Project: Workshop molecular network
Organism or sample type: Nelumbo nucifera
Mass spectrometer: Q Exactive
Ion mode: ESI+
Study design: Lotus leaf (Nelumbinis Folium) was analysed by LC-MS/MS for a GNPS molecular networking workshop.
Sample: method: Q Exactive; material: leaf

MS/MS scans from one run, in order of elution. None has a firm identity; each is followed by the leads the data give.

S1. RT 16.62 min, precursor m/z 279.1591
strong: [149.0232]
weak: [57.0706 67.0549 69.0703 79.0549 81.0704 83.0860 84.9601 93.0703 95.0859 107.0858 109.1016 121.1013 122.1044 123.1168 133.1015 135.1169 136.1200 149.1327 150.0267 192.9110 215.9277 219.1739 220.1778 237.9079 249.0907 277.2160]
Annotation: Ion C16H23O4+, likely [M+H]+ of C16H22O4; structure open. Class: Benzene and substituted derivatives.
Possible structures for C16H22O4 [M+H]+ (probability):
Dibutyl phthalate, CCCCOC(=O)c1ccccc1C(=O)OCCCC 0.30
Diisobutyl phthalate, CC(C)COC(=O)c1ccccc1C(=O)OCC(C)C 0.06
not listed 0.64
Assigned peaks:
57.0706 C4H9+
67.0549 C5H7+
79.0549 C6H7+
81.0704 C6H9+
83.0860 C6H11+
93.0703 C7H9+
95.0859 C7H11+
107.0858 C8H11+
109.1016 C8H13+
121.1013 C9H13+
123.1168 C9H15+
133.1015 C10H13+
135.1169 C10H15+
149.0232 C8H5O3+
149.1327 C11H17+

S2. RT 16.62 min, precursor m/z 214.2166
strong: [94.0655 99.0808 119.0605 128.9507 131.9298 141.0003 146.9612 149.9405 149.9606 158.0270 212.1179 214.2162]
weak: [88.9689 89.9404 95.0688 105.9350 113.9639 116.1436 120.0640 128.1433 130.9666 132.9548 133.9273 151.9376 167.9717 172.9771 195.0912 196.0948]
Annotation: Ion formula probably C13H28NO+. Some main peaks are unassigned, so the spectrum may be mixed.

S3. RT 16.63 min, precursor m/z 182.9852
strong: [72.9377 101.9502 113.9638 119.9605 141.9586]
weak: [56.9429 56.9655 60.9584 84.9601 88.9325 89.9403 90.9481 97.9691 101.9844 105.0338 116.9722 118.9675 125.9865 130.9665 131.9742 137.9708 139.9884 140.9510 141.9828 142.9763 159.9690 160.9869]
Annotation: Reads as inorganic or metal-containing ion.
